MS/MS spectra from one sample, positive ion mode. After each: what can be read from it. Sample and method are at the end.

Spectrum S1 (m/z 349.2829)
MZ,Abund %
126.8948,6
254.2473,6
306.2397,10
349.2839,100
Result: C19H38N2NaO2+; most likely C19H38N2O2 as [M+Na]+. No structure assigned. This ion alone may not settle the call. Estimated probability 0.80. RT = 9.0 min.
Peaks: 254.2473: C16H32NO+ (loss of C3H6NNaO) | 306.2397: C17H33NNaO2+ (loss of C2H5N) | 349.2839: C19H38N2NaO2+ precursor

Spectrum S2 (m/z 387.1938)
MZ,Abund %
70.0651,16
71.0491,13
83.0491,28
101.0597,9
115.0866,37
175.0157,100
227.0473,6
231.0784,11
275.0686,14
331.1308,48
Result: Losses from the precursor: C4H8 to 331.1308. By mass alone: 115.0866 C5H11N2O+, 101.0597 C5H9O2+, 83.0491 C5H7O+, 71.0491 C4H7O+, 70.0651 C4H8N+. Possible markers: 70.0651 (proline immonium). RT = 9.2 min

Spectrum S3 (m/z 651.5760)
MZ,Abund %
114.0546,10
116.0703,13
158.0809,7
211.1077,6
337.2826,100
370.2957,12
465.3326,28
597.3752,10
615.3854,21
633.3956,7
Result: By mass alone: 116.0703 C5H10NO2+, 114.0546 C5H8NO2+. RT = 8.9 min

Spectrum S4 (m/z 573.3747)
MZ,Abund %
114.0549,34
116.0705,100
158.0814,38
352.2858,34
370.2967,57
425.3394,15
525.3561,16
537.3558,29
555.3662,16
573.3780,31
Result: Candidate ion formulas, none certain: C29H53N2O9+ (100% of fragment height). The first would be C29H52N2O9 as [M+H]+. Assuming C29H53N2O9+: assigned ions: 555.3662 C29H51N2O8+, 537.3558 C29H49N2O7+, 525.3561 C28H49N2O7+, 425.3394 C24H45N2O4+, 370.2967 C21H40NO4+, 352.2858 C21H38NO3+, 158.0814 C7H12NO3+, 116.0705 C5H10NO2+, 114.0549 C5H8NO2+. RT = 8.8 min

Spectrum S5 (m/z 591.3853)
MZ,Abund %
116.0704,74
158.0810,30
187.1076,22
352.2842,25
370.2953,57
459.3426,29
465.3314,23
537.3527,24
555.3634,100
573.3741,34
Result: Losses from the precursor: H2O to 573.3741, 2 H2O to 555.3634, 3 H2O to 537.3527, C5H8O4 to 459.3426. Candidate ion formulas, none certain: C29H55N2O10+ (100% of fragment height). The first would be C29H54N2O10 as [M+H]+. Assuming C29H55N2O10+: assigned ions: 573.3741 C29H53N2O9+, 555.3634 C29H51N2O8+, 537.3527 C29H49N2O7+, 465.3314 C26H45N2O5+, 459.3426 C24H47N2O6+, 370.2953 C21H40NO4+, 352.2842 C21H38NO3+, 187.1076 C8H15N2O3+, 158.0810 C7H12NO3+, 116.0704 C5H10NO2+. RT = 9.1 min

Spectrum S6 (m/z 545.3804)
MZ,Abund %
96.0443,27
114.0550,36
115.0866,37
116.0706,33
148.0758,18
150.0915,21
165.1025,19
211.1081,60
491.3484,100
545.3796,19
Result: C28H53N2O8+; most likely C28H52N2O8 as [M+H]+. No structure assigned. Estimated probability 0.85. RT = 9.0 min.
Peaks: 96.0443: C5H6NO+ | 114.0550: C5H8NO2+ | 115.0866: C5H11N2O+ | 116.0706: C5H10NO2+ | 148.0758: C9H10NO+ | 150.0915: C9H12NO+ | 165.1025: C9H13N2O+ | 211.1081: C10H15N2O3+ | 491.3484: C28H47N2O5+ (loss of 3 H2O) | 545.3796: C28H53N2O8+ precursor

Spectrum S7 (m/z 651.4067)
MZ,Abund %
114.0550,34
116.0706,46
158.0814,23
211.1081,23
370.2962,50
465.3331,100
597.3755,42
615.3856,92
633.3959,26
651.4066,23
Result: Losses from the precursor: H2O to 633.3959, 2 H2O to 615.3856, 3 H2O to 597.3755. By mass alone: 158.0814 C7H12NO3+, 116.0706 C5H10NO2+, 114.0550 C5H8NO2+. RT = 8.9 min

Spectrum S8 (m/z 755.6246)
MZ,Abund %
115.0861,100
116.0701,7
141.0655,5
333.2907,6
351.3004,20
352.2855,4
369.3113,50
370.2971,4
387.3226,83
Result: By mass alone: 116.0701 C5H10NO2+, 115.0861 C5H11N2O+. RT = 9.0 min

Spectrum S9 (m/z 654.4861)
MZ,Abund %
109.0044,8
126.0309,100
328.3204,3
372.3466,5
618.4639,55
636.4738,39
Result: C37H69NO6P+; most likely C37H68NO6P as [M+H]+. No structure assigned. Class: Prenol lipids. Estimated probability 0.72. RT = 9.2 min.
Ranked candidates for C37H68NO6P [M+H]+: CC(CCC(O)C(O)C(O)COP(=O)(O)CCN)C1CCC2(C)C1CCC1(C)C2CCC2C3(C)CCCC(C)(C)C3CCC21C (in silico), p=14% | something else, p=86%
Peaks: 109.0044: C2H6O3P+ | 126.0309: C2H9NO3P+ | 372.3466: C22H46NO3+ | 618.4639: C37H65NO4P+ (loss of 2 H2O) | 636.4738: C37H67NO5P+ (loss of H2O)

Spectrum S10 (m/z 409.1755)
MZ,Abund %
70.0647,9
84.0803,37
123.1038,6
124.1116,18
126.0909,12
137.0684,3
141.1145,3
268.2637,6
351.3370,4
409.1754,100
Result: Tentative composition C21H26N2NaO5+. This ion alone may not settle the call. Estimated probability 0.51. RT = 9.2 min.
Peaks: 70.0647: C4H8N+ | 84.0803: C5H10N+ | 124.1116: C8H14N+ | 126.0909: C7H12NO+ | 137.0684: C5H10N2NaO+ | 409.1754: C21H26N2NaO5+ precursor

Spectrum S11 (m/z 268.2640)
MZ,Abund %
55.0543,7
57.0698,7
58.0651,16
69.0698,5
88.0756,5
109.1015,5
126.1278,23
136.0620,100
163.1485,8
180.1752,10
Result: Ion formula C17H34NO+; adduct and structure open. This scan alone may not settle the call. Some main peaks are unassigned, so the spectrum may be mixed. RT = 9.1 min

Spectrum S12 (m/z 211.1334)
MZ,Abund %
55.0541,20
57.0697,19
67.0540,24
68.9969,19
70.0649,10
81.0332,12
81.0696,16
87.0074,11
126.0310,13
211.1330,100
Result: By mass alone: 87.0074 C3H3O3+, 81.0696 C6H9+, 67.0540 C5H7+, 57.0697 C4H9+, 55.0541 C4H7+. RT = 8.9 min

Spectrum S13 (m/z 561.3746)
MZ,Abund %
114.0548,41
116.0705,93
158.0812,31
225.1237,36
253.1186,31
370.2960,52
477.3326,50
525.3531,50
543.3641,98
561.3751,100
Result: Losses from the precursor: H2O to 543.3641, 2 H2O to 525.3531. Candidate ion formulas, none certain: C28H53N2O9+ (100% of fragment height). The first would be C28H52N2O9 as [M+H]+. Assuming C28H53N2O9+: fragment formulas: 543.3641 C28H51N2O8+, 525.3531 C28H49N2O7+, 477.3326 C27H45N2O5+, 370.2960 C21H40NO4+, 253.1186 C12H17N2O4+, 225.1237 C11H17N2O3+, 158.0812 C7H12NO3+, 116.0705 C5H10NO2+, 114.0548 C5H8NO2+. RT = 8.8 min

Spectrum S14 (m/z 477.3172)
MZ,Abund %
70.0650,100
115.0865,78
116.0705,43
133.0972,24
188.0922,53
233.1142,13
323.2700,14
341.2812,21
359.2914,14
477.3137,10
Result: By mass alone: 133.0972 C5H13N2O2+, 116.0705 C5H10NO2+, 115.0865 C5H11N2O+, 70.0650 C4H8N+. Possible markers: 70.0650 (proline immonium). Candidate ion formulas, none certain: C23H45N2O8+ (83% of fragment height). RT = 8.8 min

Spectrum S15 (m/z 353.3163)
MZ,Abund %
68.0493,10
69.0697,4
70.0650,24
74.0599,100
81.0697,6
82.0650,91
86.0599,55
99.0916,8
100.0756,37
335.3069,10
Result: Tentative composition C21H41N2O2+. This scan alone may not settle the call. Estimated probability 0.83. RT = 9.1 min.
Peaks: 68.0493: C4H6N+ | 69.0697: C5H9+ | 70.0650: C4H8N+ | 74.0599: C3H8NO+ | 81.0697: C6H9+ | 82.0650: C5H8N+ | 86.0599: C4H8NO+ | 99.0916: C5H11N2+ | 100.0756: C5H10NO+ | 335.3069: C21H39N2O+ (loss of H2O)

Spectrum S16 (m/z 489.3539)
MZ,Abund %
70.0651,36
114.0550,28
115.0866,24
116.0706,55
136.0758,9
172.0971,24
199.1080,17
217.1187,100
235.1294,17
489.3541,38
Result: C25H49N2O7+; most likely C25H48N2O7 as [M+H]+. No structure assigned. Estimated probability 0.80. RT = 8.9 min.
Peaks: 70.0651: C4H8N+ | 114.0550: C5H8NO2+ | 115.0866: C5H11N2O+ | 116.0706: C5H10NO2+ | 136.0758: C8H10NO+ | 172.0971: C8H14NO3+ | 199.1080: C9H15N2O3+ | 217.1187: C9H17N2O4+ | 235.1294: C9H19N2O5+ | 489.3541: C25H49N2O7+ precursor

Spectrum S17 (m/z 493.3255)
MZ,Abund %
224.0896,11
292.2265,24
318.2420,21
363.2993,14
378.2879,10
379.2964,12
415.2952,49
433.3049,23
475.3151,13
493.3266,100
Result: C25H46N2NaO6+; most likely C25H46N2O6 as [M+Na]+. No structure assigned. Class: Organooxygen compounds. Estimated probability 0.73. RT = 8.8 min.
Peaks: 224.0896: C9H15NNaO4+ | 292.2265: C18H30NO2+ | 318.2420: C20H32NO2+ (loss of C5H14NNaO4) | 378.2879: C22H38N2O3+• | 379.2964: C22H39N2O3+ (loss of C3H7NaO3) | 433.3049: C23H42N2NaO4+ (loss of C2H4O2) | 475.3151: C25H44N2NaO5+ (loss of H2O) | 493.3266: C25H46N2NaO6+ precursor

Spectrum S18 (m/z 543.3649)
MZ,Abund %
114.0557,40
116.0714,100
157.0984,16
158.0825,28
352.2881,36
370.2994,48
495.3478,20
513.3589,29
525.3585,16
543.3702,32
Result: By mass alone: 116.0714 C5H10NO2+, 114.0557 C5H8NO2+. RT = 8.9 min

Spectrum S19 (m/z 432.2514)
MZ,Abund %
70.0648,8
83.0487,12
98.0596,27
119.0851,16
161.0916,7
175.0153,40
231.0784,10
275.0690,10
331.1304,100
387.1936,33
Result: Losses from the precursor: C2H7N to 387.1936. By mass alone: 161.0916 C6H13N2O3+, 119.0851 C9H11+, 70.0648 C4H8N+. RT = 9.2 min

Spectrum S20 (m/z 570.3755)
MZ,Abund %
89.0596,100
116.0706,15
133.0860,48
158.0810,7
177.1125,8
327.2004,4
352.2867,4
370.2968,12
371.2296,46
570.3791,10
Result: Tentative composition C29H52N3O8+. This ion alone may not settle the call. Estimated probability 0.62. RT = 8.8 min.
Peaks: 116.0706: C5H10NO2+ | 158.0810: C7H12NO3+ | 327.2004: C14H31O8+ | 370.2968: C21H40NO4+ | 371.2296: C19H33NO6+• | 570.3791: C29H52N3O8+ precursor

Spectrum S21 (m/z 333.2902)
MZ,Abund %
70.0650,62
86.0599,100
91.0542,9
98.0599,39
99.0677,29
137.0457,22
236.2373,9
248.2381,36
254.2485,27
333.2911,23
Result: Candidate ion formulas, none certain: C21H37N2O+ (88% of fragment height). The first would be C21H36N2O as [M+H]+. Assuming C21H37N2O+: main product ions: 254.2485 C16H32NO+, 248.2381 C17H30N+, 236.2373 C16H30N+, 98.0599 C5H8NO+, 91.0542 C7H7+, 86.0599 C4H8NO+, 70.0650 C4H8N+. RT = 9.0 min

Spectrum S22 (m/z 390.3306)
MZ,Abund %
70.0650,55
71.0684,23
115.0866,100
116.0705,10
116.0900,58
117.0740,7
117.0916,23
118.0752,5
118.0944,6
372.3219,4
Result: By mass alone: 116.0705 C5H10NO2+, 115.0866 C5H11N2O+, 70.0650 C4H8N+. Possible markers: 70.0650 (proline immonium). RT = 8.9 min

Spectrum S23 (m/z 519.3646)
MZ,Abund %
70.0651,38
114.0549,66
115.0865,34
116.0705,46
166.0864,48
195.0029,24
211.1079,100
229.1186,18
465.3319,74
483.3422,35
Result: C26H51N2O8+; most likely C26H50N2O8 as [M+H]+. No structure assigned. Estimated probability 0.86. RT = 8.8 min.
Peaks: 70.0651: C4H8N+ | 114.0549: C5H8NO2+ | 115.0865: C5H11N2O+ | 116.0705: C5H10NO2+ | 166.0864: C9H12NO2+ | 211.1079: C10H15N2O3+ | 229.1186: C10H17N2O4+ | 465.3319: C26H45N2O5+ (loss of 3 H2O) | 483.3422: C26H47N2O6+ (loss of 2 H2O)

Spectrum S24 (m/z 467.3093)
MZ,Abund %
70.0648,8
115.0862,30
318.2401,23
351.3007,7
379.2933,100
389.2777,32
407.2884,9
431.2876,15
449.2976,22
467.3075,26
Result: Losses from the precursor: H2O to 449.2976, 2 H2O to 431.2876. By mass alone: 115.0862 C5H11N2O+, 70.0648 C4H8N+. Candidate ion formulas, none certain: C21H39N8O4+ (89% of fragment height). RT = 8.8 min

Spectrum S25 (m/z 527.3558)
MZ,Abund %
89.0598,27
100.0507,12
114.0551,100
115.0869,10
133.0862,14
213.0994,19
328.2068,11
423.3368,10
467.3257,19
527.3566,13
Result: By mass alone: 133.0862 C6H13O3+, 115.0869 C5H11N2O+, 114.0551 C5H8NO2+, 100.0507 C3H6N3O+, 89.0598 C4H9O2+. Possible markers: 89.0598 (polyethylene glycol unit). RT = 9.1 min

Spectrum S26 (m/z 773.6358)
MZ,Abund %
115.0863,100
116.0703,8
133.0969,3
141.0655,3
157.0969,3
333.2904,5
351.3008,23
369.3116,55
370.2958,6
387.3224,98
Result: Possibly a dimer of the ion at 387.3224. By mass alone: 116.0703 C5H10NO2+, 115.0863 C5H11N2O+. RT = 8.9 min

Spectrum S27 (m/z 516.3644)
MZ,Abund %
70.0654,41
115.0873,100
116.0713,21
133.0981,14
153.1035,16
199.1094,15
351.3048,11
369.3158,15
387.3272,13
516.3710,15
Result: By mass alone: 116.0713 C5H10NO2+, 115.0873 C5H11N2O+, 70.0654 C4H8N+. Possible markers: 70.0654 (proline immonium). RT = 9.2 min

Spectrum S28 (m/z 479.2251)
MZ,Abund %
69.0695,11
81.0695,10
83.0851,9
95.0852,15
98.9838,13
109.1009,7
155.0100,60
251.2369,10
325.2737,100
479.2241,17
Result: By mass alone: 109.1009 C8H13+, 95.0852 C7H11+, 83.0851 C6H11+, 81.0695 C6H9+, 69.0695 C5H9+. RT = 8.8 min

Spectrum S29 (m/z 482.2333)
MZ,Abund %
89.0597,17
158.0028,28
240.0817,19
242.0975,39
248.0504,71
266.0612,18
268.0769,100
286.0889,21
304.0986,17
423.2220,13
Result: By mass alone: 89.0597 C4H9O2+. Possible markers: 89.0597 (polyethylene glycol unit). RT = 9.0 min

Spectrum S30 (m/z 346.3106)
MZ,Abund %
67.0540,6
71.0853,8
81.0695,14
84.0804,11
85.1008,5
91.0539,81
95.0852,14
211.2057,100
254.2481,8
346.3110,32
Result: C23H40NO+; most likely C23H40NO as [M]+. No structure assigned. Estimated probability 0.75. RT = 9.1 min.
Ranked candidates for C23H40NO [M]+: CCCCCCCCCC(=O)CCCC[N+](C)(C)Cc1ccccc1 (in silico), p=19% | something else, p=81%
Peaks: 67.0540: C5H7+ | 71.0853: C5H11+ | 81.0695: C6H9+ | 84.0804: C5H10N+ | 85.1008: C6H13+ | 91.0539: C7H7+ | 95.0852: C7H11+ | 211.2057: C14H27O+ (loss of C9H13N) | 254.2481: C16H32NO+ (loss of C7H8) | 346.3110: C23H40NO+ precursor

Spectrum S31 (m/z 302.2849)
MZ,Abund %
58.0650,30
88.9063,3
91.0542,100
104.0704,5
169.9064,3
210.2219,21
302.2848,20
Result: C21H36N+; most likely C21H36N as [M]+. No structure assigned. Class: Benzene and substituted derivatives. Estimated probability 0.85. RT = 9.0 min.
Ranked candidates for C21H36N [M]+: C=CCCCCCCCCCC[N+](C)(C)Cc1ccccc1 (in silico), p=23% | something else, p=77%
Peaks: 58.0650: C3H8N+ | 91.0542: C7H7+ | 210.2219: C14H28N+ (loss of C7H8) | 302.2848: C21H36N+ precursor

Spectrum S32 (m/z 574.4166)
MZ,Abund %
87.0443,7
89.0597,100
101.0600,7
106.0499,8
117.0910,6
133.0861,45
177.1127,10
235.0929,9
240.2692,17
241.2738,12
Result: [M+NH4]+ of C27H56O11; best candidate, uncertain: CCCCCCCOCCOCCOCCOCCOCCOCCOCCOCCOCCOCCO. Class: Organooxygen compounds. Estimated probability 0.50. RT = 9.0 min.
Ranked candidates for C27H56O11 [M+NH4]+: CCCCCCCOCCOCCOCCOCCOCCOCCOCCOCCOCCOCCO, p=50% | something else, p=50%
Peaks: 87.0443: C4H7O2+ | 89.0597: C4H9O2+ | 101.0600: C5H9O2+ | 117.0910: C6H13O2+ | 133.0861: C6H13O3+ | 177.1127: C8H17O4+ | 240.2692: C16H34N+

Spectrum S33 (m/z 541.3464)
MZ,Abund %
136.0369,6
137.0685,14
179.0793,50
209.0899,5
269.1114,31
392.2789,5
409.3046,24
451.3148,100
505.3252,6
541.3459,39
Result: C26H50N2NaO8+; most likely C26H50N2O8 as [M+Na]+. No structure assigned. This ion alone may not settle the call. Estimated probability 0.82. RT = 8.9 min.
Peaks: 136.0369: C5H7NNaO2+ | 137.0685: C5H10N2NaO+ | 179.0793: C7H12N2NaO2+ | 209.0899: C8H14N2NaO3+ | 269.1114: C10H18N2NaO5+ | 409.3046: C21H42N2NaO4+ (loss of C5H8O4) | 541.3459: C26H50N2NaO8+ precursor

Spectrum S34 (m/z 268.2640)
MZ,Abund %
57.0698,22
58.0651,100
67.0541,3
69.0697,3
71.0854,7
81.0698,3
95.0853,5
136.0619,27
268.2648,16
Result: C17H34NO+; most likely C17H33NO as [M+H]+. No structure assigned. Estimated probability 0.78. RT = 8.8 min.
Ranked candidates for C17H33NO [M+H]+: CCCCCCCCCCCCCC(=O)NC1CC1 (in silico), p=8% | C=CN(C)C(=O)CCCCCCCCCCCCC (in silico), p=3% | something else, p=89%
Peaks: 57.0698: C4H9+ | 58.0651: C3H8N+ | 71.0854: C5H11+ (loss of C12H23NO) | 95.0853: C7H11+ (loss of C10H23NO) | 268.2648: C17H34NO+ precursor

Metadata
Organism: Burkholderia
Acquired on: Orbitrap ID-X
Preparation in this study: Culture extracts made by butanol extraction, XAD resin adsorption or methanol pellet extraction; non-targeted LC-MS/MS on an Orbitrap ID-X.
Sample metadata: extract: butanol; medium: M20; method: Orbitrap ID-X LC-MS/MS
Project: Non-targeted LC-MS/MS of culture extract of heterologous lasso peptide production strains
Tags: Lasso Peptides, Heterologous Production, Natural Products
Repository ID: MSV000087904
